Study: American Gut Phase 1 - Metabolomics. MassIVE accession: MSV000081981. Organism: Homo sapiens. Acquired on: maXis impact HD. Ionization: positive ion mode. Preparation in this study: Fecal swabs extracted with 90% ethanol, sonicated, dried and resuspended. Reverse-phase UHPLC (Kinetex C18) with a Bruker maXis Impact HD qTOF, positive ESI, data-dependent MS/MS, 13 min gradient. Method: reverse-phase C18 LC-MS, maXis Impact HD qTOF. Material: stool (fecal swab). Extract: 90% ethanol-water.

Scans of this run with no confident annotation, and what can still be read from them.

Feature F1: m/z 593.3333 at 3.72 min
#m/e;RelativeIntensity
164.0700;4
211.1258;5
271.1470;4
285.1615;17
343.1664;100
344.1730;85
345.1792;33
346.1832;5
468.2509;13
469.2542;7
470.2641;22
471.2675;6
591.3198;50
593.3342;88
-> Ion C33H45N4O6+, likely [M+H]+ of C33H44N4O6; structure open. Likely class: Tetrapyrroles and derivatives.
Structure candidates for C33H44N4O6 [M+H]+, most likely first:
  CCC1=C(C)C(=O)NC1CC1=NC(=Cc2[nH]c(CC3NC(=O)C(CC)C3C)c(C)c2CCC(=O)O)C(CCC(=O)O)=C1C (in silico) 0.12
  CCC=C(C)C(Cc1[nH]c(C=C2N=C(CC3NC(=O)C(C)=C3CC)C(C)=C2CCC(=O)O)c(CCC(=O)O)c1C)NC=O 0.04
  other 0.84
Peak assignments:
  593.3342: C33H45N4O6+ (precursor)
  470.2641: C26H36N3O5+
  285.1615: C22H21+

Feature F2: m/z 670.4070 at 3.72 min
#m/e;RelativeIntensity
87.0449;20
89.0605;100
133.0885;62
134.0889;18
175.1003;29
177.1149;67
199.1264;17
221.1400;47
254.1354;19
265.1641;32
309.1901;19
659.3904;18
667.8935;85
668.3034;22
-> Small ions: 89.0605 C4H9O2+, 87.0449 C4H7O2+. No confident formula. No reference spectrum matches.

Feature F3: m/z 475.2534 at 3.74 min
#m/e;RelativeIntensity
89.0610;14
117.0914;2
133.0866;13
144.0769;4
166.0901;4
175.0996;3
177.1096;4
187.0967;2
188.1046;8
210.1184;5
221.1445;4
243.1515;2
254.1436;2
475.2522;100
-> Small ions: 117.0914 C6H13O2+. No confident formula. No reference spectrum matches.

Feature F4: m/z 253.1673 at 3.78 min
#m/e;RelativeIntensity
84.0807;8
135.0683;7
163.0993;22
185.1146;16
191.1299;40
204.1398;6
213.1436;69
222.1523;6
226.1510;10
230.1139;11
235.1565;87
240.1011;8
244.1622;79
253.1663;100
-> Neutral losses: H2O to 235.1565. Small ions: 84.0807 C5H10N+. No confident formula. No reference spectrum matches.

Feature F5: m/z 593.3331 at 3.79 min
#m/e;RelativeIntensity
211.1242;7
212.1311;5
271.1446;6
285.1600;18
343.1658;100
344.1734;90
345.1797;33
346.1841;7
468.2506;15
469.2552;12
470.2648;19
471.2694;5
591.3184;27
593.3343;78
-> Ion C33H45N4O6+, likely [M+H]+ of C33H44N4O6; structure open. Likely class: Tetrapyrroles and derivatives.
Structure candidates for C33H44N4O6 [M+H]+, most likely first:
  CCC1=C(C)C(=O)NC1CC1=NC(=Cc2[nH]c(CC3NC(=O)C(CC)C3C)c(C)c2CCC(=O)O)C(CCC(=O)O)=C1C (in silico) 0.12
  CCC=C(C)C(Cc1[nH]c(C=C2N=C(CC3NC(=O)C(C)=C3CC)C(C)=C2CCC(=O)O)c(CCC(=O)O)c1C)NC=O 0.04
  other 0.84
Peak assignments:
  593.3343: C33H45N4O6+ (precursor)
  470.2648: C26H36N3O5+
  469.2552: C28H37O6+
  344.1734: C22H22N3O+
  343.1658: C19H23N2O4+
  285.1600: C17H21N2O2+
  271.1446: C16H19N2O2+

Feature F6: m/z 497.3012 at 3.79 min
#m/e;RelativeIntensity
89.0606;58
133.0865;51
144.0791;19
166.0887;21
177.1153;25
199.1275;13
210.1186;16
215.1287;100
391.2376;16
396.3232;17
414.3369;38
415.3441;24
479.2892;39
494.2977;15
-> Neutral losses: H2O to 479.2892. No confident formula. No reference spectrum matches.

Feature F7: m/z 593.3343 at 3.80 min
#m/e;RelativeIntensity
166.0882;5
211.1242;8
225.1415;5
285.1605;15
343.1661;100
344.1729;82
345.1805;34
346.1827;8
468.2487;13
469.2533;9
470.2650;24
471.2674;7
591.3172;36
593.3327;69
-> Ion C33H45N4O6+, likely [M+H]+ of C33H44N4O6; structure open. Likely class: Tetrapyrroles and derivatives.
Structure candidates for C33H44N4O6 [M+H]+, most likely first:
  CCC1=C(C)C(=O)NC1CC1=NC(=Cc2[nH]c(CC3NC(=O)C(CC)C3C)c(C)c2CCC(=O)O)C(CCC(=O)O)=C1C (in silico) 0.12
  CCC=C(C)C(Cc1[nH]c(C=C2N=C(CC3NC(=O)C(C)=C3CC)C(C)=C2CCC(=O)O)c(CCC(=O)O)c1C)NC=O 0.04
  other 0.84
Peak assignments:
  593.3327: C33H45N4O6+ (precursor)
  470.2650: C26H36N3O5+
  468.2487: C26H34N3O5+
  345.1805: C19H25N2O4+
  343.1661: C19H23N2O4+
  285.1605: C17H21N2O2+

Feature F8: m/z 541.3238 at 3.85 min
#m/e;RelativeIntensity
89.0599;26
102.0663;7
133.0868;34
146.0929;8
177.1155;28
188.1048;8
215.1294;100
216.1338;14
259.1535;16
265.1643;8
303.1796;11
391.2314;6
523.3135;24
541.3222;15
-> Ion formula C25H49O12+; adduct and structure open. This scan alone may not settle the call.

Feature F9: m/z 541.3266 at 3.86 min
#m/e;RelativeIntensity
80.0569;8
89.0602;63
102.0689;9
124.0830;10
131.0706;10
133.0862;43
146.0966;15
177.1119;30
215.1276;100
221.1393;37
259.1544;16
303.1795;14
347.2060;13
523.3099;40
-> Small ions: 146.0966 C10H12N+, 131.0706 C6H11O3+, 89.0602 C4H9O2+. No confident formula. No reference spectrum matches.

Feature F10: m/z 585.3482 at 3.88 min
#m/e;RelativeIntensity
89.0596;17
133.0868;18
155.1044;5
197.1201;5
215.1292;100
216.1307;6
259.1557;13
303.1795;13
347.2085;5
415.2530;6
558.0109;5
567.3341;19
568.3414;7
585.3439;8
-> Best ion formula, uncertain: C27H53O13+. This scan alone may not settle the call.

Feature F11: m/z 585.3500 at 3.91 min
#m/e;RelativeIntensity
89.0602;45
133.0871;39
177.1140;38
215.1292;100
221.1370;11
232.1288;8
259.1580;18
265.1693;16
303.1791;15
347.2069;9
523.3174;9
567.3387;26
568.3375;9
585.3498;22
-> Best ion formula, uncertain: C27H53O13+. This scan alone may not settle the call.

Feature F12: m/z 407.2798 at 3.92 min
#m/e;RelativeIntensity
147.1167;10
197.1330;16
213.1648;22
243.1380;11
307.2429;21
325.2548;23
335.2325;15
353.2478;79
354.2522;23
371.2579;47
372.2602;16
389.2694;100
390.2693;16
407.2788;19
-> [M+H]+ of C24H38O5; probably 3-alpha-7-beta-12-keto, CC(CCC(=O)O)C1CCC2C3C(O)CC4CC(O)CCC4(C)C3CC(=O)C12C or a near isomer. Likely class: Steroids and steroid derivatives.
Structure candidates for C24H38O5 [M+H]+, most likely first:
  3-alpha-7-beta-12-keto, CC(CCC(=O)O)C1CCC2C3C(O)CC4CC(O)CCC4(C)C3CC(=O)C12C 0.25
  CC(CCC(=O)O)C1CCC2C3C(=O)CC4CC(O)CCC4(C)C3C(O)CC12C 0.09
  3alpha,12beta-Dihydroxy-11-oxo-5beta-cholan-24-oic Acid, CC(CCC(=O)O)C1CCC2C3CCC4CC(O)CCC4(C)C3C(=O)C(O)C12C 0.08
  CC(CCC(=O)O)C1CC(=O)C2C3CCC4CC(O)CCC4(C)C3CC(O)C12C 0.03
  other 0.55
Peak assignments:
  407.2788: C24H39O5+ (precursor)
  389.2694: C24H37O4+ (H2O lost)
  371.2579: C24H35O3+ (2 H2O lost)
  353.2478: C24H33O2+ (3 H2O lost)
  307.2429: C23H31+
  197.1330: C15H17+
  147.1167: C11H15+

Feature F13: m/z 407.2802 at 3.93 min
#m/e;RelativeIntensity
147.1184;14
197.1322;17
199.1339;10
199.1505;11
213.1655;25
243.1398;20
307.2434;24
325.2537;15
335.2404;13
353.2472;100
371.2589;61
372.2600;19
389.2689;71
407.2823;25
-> Tentatively 3-alpha-7-beta-12-keto, CC(CCC(=O)O)C1CCC2C3C(O)CC4CC(O)CCC4(C)C3CC(=O)C12C (C24H38O5, [M+H]+). Likely class: Steroids and steroid derivatives.
Structure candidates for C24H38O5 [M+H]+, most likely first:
  3-alpha-7-beta-12-keto, CC(CCC(=O)O)C1CCC2C3C(O)CC4CC(O)CCC4(C)C3CC(=O)C12C 0.55
  3alpha,12beta-Dihydroxy-11-oxo-5beta-cholan-24-oic Acid, CC(CCC(=O)O)C1CCC2C3CCC4CC(O)CCC4(C)C3C(=O)C(O)C12C 0.05
  CC(CCC(=O)O)C1CC(=O)C2C3CCC4CC(O)CCC4(C)C3CC(O)C12C 0.04
  other 0.36
Peak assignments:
  407.2823: C24H39O5+ (precursor)
  389.2689: C24H37O4+ (H2O lost)
  371.2589: C24H35O3+ (2 H2O lost)
  353.2472: C24H33O2+ (3 H2O lost)
  325.2537: C23H33O+ (CH6O4 lost)
  197.1322: C15H17+

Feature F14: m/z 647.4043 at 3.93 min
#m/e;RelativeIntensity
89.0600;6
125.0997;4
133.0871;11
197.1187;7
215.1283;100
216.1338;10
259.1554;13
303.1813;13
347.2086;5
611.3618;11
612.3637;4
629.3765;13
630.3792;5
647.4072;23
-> Small ions: 89.0600 C4H9O2+. Candidate ion formulas, none certain: C39H55N2O6+ (score 0.08, explains 76%). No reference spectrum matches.

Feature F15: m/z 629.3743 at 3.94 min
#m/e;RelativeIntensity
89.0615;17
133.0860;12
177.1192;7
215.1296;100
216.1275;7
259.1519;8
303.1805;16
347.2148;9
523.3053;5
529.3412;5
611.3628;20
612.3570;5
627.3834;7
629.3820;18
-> Best ion formula, uncertain: C29H57O14+. This scan alone may not settle the call.

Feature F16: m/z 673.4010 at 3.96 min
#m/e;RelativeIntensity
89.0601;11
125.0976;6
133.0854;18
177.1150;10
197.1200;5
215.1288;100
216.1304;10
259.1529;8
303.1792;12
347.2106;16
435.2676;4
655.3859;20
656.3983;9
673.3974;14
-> Best ion formula, uncertain: C31H61O15+. This scan alone may not settle the call.

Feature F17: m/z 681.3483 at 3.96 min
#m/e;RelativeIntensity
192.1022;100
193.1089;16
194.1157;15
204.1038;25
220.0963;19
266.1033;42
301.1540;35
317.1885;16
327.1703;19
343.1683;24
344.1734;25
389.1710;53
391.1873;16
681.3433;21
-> Best ion formula, uncertain: C36H49N4O9+.
Peak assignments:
  681.3433: C36H49N4O9+ (precursor)
  389.1710: C20H25N2O6+
  344.1734: C22H22N3O+
  327.1703: C19H23N2O3+
  317.1885: C23H25O+
  301.1540: C17H21N2O3+
  266.1033: C13H16NO5+
  220.0963: C12H14NO3+
  194.1157: C9H14N4O+•
  193.1089: C9H13N4O+
  192.1022: C11H14NO2+

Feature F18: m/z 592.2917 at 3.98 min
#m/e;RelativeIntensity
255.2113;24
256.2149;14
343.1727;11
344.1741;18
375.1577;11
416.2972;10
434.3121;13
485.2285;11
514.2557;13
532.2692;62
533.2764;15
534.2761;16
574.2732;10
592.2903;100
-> Ion C29H47NNaO8S+, likely [M+Na]+ of C29H47NO8S; structure open. This scan alone may not settle the call.
Peak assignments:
  592.2903: C29H47NNaO8S+ (precursor)
  532.2692: C27H43NNaO6S+ (C2H4O2 lost)
  434.3121: C22H44NO7+
  375.1577: C19H28NaO4S+
  344.1741: C13H30NO7S+
  255.2113: C19H27+

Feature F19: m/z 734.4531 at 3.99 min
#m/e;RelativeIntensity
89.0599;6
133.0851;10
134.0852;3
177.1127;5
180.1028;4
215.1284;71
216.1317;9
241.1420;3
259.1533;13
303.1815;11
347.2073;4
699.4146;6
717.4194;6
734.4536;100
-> Ion C33H68NO16+, likely [M+NH4]+ of C33H64O16; structure open.
Peak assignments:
  734.4536: C33H68NO16+ (precursor)
  699.4146: C33H63O15+ (H2O + NH3 lost)
  347.2073: C17H31O7+
  259.1533: C13H23O5+
  241.1420: C13H21O4+
  215.1284: C11H19O4+
  177.1127: C8H17O4+
  89.0599: C4H9O2+

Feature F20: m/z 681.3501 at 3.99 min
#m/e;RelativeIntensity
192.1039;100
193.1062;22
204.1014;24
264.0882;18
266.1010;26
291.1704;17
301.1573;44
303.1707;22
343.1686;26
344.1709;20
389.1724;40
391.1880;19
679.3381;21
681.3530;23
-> Best ion formula, uncertain: C36H49N4O9+.
Peak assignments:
  681.3530: C36H49N4O9+ (precursor)
  344.1709: C16H26NO7+
  303.1707: C17H23N2O3+
  301.1573: C22H21O+
  291.1704: C16H23N2O3+
  266.1010: C13H16NO5+
  264.0882: C16H12N2O2+•
  204.1014: C12H14NO2+

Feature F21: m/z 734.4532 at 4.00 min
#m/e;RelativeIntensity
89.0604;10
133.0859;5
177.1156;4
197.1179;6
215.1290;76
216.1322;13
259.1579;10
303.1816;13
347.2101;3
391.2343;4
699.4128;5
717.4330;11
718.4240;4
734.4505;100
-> Best ion formula, uncertain: C33H68NO16+.
Peak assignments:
  734.4505: C33H68NO16+ (precursor)
  718.4240: C32H64NO16+ (CH4 lost)
  699.4128: C33H63O15+ (H2O + NH3 lost)
  303.1816: C18H25NO3+•
  215.1290: C14H17NO+•
  197.1179: C11H17O3+
  89.0604: C4H9O2+

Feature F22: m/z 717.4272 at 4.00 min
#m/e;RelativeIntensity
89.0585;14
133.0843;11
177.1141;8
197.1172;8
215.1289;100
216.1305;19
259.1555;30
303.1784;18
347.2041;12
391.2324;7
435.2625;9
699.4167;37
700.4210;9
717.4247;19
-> Best ion formula, uncertain: C33H65O16+. This scan alone may not settle the call.

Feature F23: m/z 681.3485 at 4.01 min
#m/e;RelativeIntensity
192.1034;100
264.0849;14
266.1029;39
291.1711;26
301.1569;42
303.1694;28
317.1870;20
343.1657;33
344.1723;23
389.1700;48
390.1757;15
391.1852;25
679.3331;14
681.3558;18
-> Best ion formula, uncertain: C36H49N4O9+.
Peak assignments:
  681.3558: C36H49N4O9+ (precursor)
  391.1852: C20H27N2O6+
  389.1700: C20H25N2O6+
  344.1723: C19H24N2O4+•
  343.1657: C19H23N2O4+
  317.1870: C18H25N2O3+
  303.1694: C17H23N2O3+
  291.1711: C16H23N2O3+
  266.1029: C13H16NO5+

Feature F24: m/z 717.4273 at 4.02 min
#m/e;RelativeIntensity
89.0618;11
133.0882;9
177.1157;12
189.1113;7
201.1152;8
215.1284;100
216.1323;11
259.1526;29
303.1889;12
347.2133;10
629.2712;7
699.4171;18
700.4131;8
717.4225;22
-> Best ion formula, uncertain: C33H65O16+. This scan alone may not settle the call.
Peak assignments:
  717.4225: C33H65O16+ (precursor)
  699.4171: C33H63O15+ (H2O lost)
  259.1526: C13H23O5+
  215.1284: C11H19O4+
  189.1113: C9H17O4+

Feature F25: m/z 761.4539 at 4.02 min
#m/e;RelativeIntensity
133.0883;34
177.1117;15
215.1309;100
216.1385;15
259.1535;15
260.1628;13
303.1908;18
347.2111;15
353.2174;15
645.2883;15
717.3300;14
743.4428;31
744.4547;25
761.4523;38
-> Ion formula C35H69O17+; adduct and structure open. This scan alone may not settle the call. Some main peaks are unassigned, so the spectrum may be mixed.

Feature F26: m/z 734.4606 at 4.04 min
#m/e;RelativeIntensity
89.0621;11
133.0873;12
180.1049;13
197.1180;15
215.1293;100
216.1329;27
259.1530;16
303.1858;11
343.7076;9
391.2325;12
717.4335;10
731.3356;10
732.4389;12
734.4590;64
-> Neutral losses: NH3 to 717.4335. No confident formula. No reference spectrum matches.

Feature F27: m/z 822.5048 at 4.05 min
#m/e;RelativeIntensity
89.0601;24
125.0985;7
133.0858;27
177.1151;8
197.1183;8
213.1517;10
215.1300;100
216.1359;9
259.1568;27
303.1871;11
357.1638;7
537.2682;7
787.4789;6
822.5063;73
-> Ion formula C37H76NO18+; adduct and structure open. This scan alone may not settle the call.
Peak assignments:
  822.5063: C37H76NO18+ (precursor)
  357.1638: C28H21+
  259.1568: C16H21NO2+•
  215.1300: C14H17NO+•
  89.0601: C4H9O2+

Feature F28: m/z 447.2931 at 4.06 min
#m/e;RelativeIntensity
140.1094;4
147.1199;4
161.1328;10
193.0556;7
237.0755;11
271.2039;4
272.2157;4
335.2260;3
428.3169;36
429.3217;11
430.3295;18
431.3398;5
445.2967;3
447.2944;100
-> Best ion formula, uncertain: C21H44NaO8+. This ion alone may not settle the call.

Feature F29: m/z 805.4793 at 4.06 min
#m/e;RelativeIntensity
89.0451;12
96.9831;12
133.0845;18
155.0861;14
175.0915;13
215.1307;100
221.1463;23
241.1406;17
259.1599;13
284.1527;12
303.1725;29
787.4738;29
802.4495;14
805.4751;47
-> Best ion formula, uncertain: C37H73O18+. This scan alone may not settle the call. Some main peaks are unassigned, so the spectrum may be mixed.
